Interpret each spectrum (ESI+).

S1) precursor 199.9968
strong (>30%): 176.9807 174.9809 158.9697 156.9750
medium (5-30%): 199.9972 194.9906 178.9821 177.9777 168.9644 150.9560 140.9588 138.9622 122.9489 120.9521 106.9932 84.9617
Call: Reads as inorganic or metal-containing ion. Confidence 0.80. Eluted at 221 s.

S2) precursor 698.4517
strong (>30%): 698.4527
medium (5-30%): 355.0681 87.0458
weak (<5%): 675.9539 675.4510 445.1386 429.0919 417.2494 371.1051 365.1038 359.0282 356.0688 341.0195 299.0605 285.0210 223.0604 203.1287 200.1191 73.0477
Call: Reads as siloxane background ion. Confidence 0.95. Eluted at 571 s.

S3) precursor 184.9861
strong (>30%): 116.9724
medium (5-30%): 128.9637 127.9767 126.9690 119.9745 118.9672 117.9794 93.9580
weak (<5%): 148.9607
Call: Reads as inorganic or metal-containing ion. Confidence 0.80. Eluted at 632 s.

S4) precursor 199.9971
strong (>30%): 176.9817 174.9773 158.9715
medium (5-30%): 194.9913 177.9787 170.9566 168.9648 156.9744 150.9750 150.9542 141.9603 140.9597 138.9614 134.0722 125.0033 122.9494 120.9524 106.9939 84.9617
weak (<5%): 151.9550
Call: Reads as inorganic or metal-containing ion. Confidence 0.80. Eluted at 283 s.

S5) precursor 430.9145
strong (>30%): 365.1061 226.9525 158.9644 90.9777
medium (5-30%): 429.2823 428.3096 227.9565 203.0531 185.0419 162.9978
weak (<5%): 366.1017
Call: Likely salt cluster ion: C6H6O12Na7+. Confidence 0.84. Eluted at 646 s.

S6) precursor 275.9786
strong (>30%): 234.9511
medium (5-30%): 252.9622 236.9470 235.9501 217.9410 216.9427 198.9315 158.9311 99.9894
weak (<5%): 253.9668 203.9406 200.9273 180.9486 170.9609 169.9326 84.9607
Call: Reads as inorganic or metal-containing ion. Confidence 0.80. Eluted at 218 s.

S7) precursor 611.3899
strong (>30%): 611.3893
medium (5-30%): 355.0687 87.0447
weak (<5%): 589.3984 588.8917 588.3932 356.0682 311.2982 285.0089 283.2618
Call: Reads as siloxane background ion. A better scan would help confirm this. Confidence 0.93. Eluted at 554 s.

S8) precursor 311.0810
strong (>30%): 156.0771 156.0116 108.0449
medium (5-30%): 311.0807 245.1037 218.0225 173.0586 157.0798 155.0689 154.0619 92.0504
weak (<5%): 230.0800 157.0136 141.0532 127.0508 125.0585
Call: Likely Sulfadimethoxine, COc1cc(NS(=O)(=O)c2ccc(N)cc2)nc(OC)n1 (C12H14N4O4S, [M+H]+). Confidence 0.79. Eluted at 273 s.
Candidates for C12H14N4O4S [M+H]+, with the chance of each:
  Sulfadimethoxine, COc1cc(NS(=O)(=O)c2ccc(N)cc2)nc(OC)n1, p=0.79
  sulphamoprine, COc1cc(OC)nc(NS(=O)(=O)c2ccc(N)cc2)n1, p=0.09
  Sulfadoxine, COc1ncnc(NS(=O)(=O)c2ccc(N)cc2)c1OC, p=0.05
  none of these, p=0.07
Assigned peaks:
  92.0504 C6H6N+ (piece *c1ccc(N)cc1)
  108.0449 C6H6NO+
  154.0619 C6H8N3O2+ (piece *Nc1cc(OC)nc(OC)n1)
  156.0116 C6H6NO2S+ (piece *S(=O)(=O)c1ccc(N)cc1)
  156.0771 C6H10N3O2+ (piece *Nc1cc(OC)nc(OC)n1)
  218.0225 C6H8N3O4S+ (piece *S(=O)(=O)Nc1cc(OC)nc(OC)n1)
  245.1037 C12H13N4O2+
  311.0807 C12H15N4O4S+ (precursor)

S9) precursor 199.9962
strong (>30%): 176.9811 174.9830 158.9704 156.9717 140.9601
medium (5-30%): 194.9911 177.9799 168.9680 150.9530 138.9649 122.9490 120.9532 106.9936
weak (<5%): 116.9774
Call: Reads as inorganic or metal-containing ion. Confidence 0.80. Eluted at 252 s.

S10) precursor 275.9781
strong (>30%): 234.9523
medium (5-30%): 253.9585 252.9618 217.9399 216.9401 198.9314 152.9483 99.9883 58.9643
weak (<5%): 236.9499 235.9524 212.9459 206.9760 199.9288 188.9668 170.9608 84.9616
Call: Reads as inorganic or metal-containing ion. Confidence 0.80. Eluted at 253 s.

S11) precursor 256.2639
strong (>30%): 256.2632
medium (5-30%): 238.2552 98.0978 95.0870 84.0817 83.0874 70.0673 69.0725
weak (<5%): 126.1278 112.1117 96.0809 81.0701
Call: Ion formula C16H34NO+; adduct and structure open. A better scan would help confirm this. Eluted at 548 s.

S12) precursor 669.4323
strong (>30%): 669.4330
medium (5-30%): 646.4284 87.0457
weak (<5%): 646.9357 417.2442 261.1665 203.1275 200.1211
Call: Ion formula probably C40H61O8+. A better scan would help confirm this. Eluted at 565 s.

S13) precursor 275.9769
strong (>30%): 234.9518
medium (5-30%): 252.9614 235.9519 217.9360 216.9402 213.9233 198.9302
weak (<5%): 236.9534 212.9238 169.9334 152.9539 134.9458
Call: Reads as inorganic or metal-containing ion. Confidence 0.80. Eluted at 186 s.

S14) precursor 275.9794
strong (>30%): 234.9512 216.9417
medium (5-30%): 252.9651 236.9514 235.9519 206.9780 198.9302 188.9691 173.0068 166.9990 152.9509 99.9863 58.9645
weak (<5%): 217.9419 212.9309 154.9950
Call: Reads as inorganic or metal-containing ion. Confidence 0.80. Eluted at 285 s.

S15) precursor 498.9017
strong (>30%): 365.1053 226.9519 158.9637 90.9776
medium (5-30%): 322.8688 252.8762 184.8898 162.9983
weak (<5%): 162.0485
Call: Reads as inorganic or metal-containing ion. Confidence 0.80. Eluted at 629 s.

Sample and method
Species: Mus musculus
MS platform: maXis
Preparation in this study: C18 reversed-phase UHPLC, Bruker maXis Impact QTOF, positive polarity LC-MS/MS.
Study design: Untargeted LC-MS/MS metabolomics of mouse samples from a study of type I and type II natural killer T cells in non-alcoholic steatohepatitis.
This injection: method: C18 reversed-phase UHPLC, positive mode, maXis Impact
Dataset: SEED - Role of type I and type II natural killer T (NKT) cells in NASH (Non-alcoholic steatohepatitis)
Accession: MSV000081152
